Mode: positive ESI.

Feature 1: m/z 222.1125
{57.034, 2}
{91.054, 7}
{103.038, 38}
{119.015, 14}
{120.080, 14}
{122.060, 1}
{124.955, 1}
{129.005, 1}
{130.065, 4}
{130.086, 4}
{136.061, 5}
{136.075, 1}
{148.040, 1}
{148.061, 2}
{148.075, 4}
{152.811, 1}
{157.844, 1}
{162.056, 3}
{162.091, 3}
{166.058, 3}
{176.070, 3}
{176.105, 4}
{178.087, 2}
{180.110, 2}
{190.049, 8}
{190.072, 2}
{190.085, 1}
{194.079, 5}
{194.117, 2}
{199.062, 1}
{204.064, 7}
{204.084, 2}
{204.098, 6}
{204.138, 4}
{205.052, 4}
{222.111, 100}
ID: Ion formula C12H16NO3+; adduct and structure open. This scan alone may not settle the call. Estimated probability 0.98. tR 106 s.
Candidates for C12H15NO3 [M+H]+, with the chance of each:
  3-phenyl-2-(propanoylamino)propanoic acid, CCC(=O)NC(Cc1ccccc1)C(=O)O: 0.17
  not listed: 0.83
Peak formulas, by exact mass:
  57.034 C3H5O+
  91.054 C7H7+
  103.038 C4H7O3+
  120.080 C8H10N+
  130.065 C9H8N+
  130.086 C6H12NO2+
  148.075 C9H10NO+
  162.091 C10H12NO+
  176.070 C10H10NO2+
  194.117 C11H16NO2+
  222.111 C12H16NO3+ (precursor)

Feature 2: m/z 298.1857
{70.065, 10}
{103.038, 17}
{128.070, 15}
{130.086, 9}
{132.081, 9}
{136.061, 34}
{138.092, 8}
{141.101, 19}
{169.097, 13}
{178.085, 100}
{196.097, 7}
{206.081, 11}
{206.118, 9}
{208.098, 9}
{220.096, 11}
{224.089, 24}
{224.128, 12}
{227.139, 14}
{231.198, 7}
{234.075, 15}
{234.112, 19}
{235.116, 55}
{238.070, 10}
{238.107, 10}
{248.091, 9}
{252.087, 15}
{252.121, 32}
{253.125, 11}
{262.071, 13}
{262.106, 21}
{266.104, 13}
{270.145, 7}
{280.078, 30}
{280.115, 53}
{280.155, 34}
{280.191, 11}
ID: Ion formula C12H28NO7+; adduct and structure open. This scan alone may not settle the call. tR 125 s.

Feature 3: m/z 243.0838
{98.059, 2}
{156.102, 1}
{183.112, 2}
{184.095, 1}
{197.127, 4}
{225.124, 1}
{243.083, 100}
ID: Ion formula C9H16NaO6+; adduct and structure open. Another ion of the same compound would help confirm this. tR 82 s.

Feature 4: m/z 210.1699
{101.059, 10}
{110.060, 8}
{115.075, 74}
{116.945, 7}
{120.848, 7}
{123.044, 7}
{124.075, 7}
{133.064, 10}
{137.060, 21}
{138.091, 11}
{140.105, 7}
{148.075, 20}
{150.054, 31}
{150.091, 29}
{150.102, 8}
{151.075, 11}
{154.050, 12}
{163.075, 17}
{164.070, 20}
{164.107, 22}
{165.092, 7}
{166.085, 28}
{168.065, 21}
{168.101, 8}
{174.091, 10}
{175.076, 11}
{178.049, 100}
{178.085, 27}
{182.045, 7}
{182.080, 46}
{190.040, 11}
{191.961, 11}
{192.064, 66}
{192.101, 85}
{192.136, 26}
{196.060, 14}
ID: Tentative composition C9H24NO4+. Another ion of the same compound would help confirm this. tR 116 s.

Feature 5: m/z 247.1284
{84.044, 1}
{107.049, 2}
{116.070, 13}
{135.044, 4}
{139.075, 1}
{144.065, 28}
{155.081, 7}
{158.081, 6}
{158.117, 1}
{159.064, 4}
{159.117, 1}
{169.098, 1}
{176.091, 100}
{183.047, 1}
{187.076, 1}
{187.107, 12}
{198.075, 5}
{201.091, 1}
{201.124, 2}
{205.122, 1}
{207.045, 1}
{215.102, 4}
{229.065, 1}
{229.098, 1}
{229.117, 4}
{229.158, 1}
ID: Tentatively dimethyl (2R)-2-[[(2S)-2-aminopropanoyl]amino]pentanedioate, COC(=O)CCC(NC(=O)C(C)N)C(=O)OC or a related isomer (C10H18N2O5, [M+H]+). Estimated probability 0.63. tR 88 s.
Candidates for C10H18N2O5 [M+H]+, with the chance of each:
  dimethyl (2R)-2-[[(2S)-2-aminopropanoyl]amino]pentanedioate, COC(=O)CCC(NC(=O)C(C)N)C(=O)OC: 0.63
  not listed: 0.37
Peak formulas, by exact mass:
  116.070 C5H10NO2+
  135.044 C8H7O2+
  144.065 C6H10NO3+
  155.081 C7H11N2O2+
  158.081 C7H12NO3+
  159.064 C7H11O4+
  176.091 C7H14NO4+
  187.107 C8H15N2O3+
  198.075 C9H12NO4+
  215.102 C9H15N2O4+

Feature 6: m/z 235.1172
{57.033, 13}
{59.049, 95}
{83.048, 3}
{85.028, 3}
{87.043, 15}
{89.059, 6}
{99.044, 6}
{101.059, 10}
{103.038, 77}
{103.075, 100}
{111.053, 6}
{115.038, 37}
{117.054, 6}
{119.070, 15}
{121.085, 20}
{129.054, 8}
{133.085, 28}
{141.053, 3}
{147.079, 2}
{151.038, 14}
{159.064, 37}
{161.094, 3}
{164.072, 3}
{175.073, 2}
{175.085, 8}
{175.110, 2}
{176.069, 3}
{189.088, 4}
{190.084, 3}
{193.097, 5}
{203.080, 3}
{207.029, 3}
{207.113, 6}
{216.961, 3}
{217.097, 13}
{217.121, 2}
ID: Losses from the precursor: C5H8O4 to 103.075. Formula candidates: C10H19O6+ (88% of fragment height). If right, neutral C10H18O6, [M+H]+. Under C10H19O6+: fragment formulas: 159.064 C7H11O4+, 151.038 C8H7O3+, 133.085 C6H13O3+, 129.054 C6H9O3+, 121.085 C5H13O3+, 119.070 C5H11O3+, 117.054 C5H9O3+, 115.038 C5H7O3+, 103.075 C5H11O2+, 103.038 C4H7O3+, 101.059 C5H9O2+, 99.044 C5H7O2+, 89.059 C4H9O2+, 87.043 C4H7O2+, 59.049 C3H7O+, 57.033 C3H5O+. tR 129 s.

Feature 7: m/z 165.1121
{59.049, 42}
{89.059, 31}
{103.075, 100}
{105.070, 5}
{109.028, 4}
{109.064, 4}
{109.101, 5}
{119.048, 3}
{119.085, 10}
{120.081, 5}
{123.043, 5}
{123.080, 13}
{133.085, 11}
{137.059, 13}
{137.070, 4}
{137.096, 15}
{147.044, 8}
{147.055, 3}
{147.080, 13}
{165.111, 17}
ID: [M+H]+ of C7H16O4; best candidate, uncertain: Triethylene glycol monomethyl ether, COCCOCCOCCO. Estimated probability 0.64. tR 117 s.
Candidates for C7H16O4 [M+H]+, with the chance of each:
  Triethylene glycol monomethyl ether, COCCOCCOCCO: 0.64
  1-[1-(1-methoxyethoxy)ethoxy]ethanol, COC(C)OC(C)OC(C)O: 0.03
  not listed: 0.33
Peak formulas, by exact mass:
  59.049 C3H7O+
  89.059 C4H9O2+
  103.075 C5H11O2+
  133.085 C6H13O3+
  165.111 C7H17O4+ (precursor)

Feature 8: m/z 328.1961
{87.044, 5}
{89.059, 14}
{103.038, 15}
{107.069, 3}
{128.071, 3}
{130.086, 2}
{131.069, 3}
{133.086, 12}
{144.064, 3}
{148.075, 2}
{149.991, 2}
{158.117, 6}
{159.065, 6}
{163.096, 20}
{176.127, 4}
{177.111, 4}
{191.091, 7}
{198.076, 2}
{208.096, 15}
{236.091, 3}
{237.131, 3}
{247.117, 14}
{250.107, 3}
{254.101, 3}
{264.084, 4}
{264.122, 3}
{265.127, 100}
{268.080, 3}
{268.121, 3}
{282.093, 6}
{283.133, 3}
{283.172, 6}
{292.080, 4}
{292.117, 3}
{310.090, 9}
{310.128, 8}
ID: Tentative composition C13H30NO8+. Estimated probability 0.59. tR 109 s.
Peak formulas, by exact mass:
  87.044 C4H7O2+
  89.059 C4H9O2+
  103.038 C4H7O3+
  133.086 C6H13O3+
  158.117 C8H16NO2+
  159.065 C7H11O4+
  163.096 C7H15O4+
  247.117 C11H19O6+
  265.127 C11H21O7+

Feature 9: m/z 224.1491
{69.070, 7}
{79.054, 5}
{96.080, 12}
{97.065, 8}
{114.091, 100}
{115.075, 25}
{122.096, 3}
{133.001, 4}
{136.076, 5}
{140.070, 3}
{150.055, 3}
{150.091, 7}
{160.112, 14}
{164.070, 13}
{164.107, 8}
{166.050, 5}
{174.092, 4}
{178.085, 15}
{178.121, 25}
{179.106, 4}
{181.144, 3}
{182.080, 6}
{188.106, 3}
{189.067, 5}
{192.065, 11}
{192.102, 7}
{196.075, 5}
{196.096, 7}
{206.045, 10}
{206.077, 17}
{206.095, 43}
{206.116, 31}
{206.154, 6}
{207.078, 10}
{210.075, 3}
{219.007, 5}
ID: Unassigned. tR 118 s.

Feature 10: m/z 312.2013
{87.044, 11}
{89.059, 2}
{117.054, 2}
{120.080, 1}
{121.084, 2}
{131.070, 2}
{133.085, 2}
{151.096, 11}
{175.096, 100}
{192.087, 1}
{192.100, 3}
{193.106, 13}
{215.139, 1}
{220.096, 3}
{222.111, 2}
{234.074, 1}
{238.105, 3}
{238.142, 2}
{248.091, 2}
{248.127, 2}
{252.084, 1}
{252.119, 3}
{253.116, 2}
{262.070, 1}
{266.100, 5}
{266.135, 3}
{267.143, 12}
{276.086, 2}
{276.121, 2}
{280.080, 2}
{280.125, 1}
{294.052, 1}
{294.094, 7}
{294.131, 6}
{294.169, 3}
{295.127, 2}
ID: Tentative composition C13H30NO7+. tR 124 s.

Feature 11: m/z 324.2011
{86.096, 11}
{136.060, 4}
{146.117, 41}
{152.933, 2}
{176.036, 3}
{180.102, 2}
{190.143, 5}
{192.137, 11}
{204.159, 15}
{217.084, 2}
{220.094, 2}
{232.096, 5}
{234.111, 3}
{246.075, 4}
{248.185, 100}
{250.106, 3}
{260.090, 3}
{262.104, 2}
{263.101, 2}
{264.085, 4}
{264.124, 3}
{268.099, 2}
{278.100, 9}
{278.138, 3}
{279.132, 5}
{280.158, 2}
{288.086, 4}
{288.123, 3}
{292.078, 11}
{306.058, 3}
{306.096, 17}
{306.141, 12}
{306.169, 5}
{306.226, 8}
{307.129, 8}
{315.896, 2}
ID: Small ions: 146.117 C7H16NO2+, 86.096 C5H12N+. Formula candidates: C14H30NO7+ (45% of fragment height). tR 121 s.

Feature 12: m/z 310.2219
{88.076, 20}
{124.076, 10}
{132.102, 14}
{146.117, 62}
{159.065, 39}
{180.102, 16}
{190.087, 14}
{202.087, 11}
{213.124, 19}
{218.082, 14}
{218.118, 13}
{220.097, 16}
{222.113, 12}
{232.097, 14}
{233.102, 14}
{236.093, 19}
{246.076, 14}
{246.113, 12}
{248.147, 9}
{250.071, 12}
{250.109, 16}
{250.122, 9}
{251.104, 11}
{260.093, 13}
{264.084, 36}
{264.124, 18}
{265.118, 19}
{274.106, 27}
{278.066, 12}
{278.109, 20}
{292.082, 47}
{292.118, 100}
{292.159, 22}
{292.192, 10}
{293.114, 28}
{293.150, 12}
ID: Small ions: 146.117 C7H16NO2+, 88.076 C4H10NO+. tR 121 s.

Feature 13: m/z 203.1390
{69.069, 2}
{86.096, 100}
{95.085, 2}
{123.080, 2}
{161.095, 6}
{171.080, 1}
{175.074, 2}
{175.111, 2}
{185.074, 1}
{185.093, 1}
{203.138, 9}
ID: Ion C9H19N2O3+, likely [M+H]+ of C9H18N2O3; structure open. Estimated probability 0.89. tR 102 s.
Candidates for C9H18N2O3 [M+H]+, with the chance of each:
  Leu-ala, CC(C)CC(N)C(=O)NC(C)C(=O)O: 0.49
  H-ile-ala-oh, CCC(C)C(N)C(=O)NC(C)C(=O)O: 0.04
  not listed: 0.47
Peak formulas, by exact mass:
  86.096 C5H12N+
  203.138 C9H19N2O3+ (precursor)

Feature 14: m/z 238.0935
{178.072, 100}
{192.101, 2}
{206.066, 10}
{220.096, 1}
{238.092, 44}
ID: Tentative composition C9H12N5O3+. Estimated probability 0.67. tR 112 s.
Candidates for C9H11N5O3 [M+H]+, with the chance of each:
  COC(=O)C(C)Nc1nc2nc[nH]c2c(=O)[nH]1 (in silico): 0.14
  not listed: 0.86
Peak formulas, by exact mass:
  178.072 C7H8N5O+
  206.066 C8H8N5O2+
  238.092 C9H12N5O3+ (precursor)

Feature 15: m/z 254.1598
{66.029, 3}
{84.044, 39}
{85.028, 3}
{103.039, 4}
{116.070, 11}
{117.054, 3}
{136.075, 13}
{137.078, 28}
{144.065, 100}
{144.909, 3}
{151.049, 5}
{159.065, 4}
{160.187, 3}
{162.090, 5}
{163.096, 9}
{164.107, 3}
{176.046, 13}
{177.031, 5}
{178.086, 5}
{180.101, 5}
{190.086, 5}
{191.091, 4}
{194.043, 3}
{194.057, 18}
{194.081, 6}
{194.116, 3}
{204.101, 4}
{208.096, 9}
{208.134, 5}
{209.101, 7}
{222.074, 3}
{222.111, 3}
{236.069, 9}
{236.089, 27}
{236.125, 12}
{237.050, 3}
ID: Ion formula C10H24NO6+; adduct and structure open. This scan alone may not settle the call. tR 90 s.

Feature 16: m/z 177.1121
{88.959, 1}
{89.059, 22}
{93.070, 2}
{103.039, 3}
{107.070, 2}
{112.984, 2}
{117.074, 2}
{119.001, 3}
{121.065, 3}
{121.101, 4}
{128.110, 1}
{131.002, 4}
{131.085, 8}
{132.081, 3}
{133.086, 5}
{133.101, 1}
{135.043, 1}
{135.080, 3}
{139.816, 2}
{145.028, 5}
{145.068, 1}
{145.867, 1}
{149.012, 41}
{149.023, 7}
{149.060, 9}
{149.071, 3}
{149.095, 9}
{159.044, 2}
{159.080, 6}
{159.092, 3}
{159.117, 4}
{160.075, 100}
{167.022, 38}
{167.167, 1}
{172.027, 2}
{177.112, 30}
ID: Tentative composition C8H17O4+. tR 95 s.

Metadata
Source given for the study: environmental samples
Acquired on: LTQ Orbitrap Elite
Material: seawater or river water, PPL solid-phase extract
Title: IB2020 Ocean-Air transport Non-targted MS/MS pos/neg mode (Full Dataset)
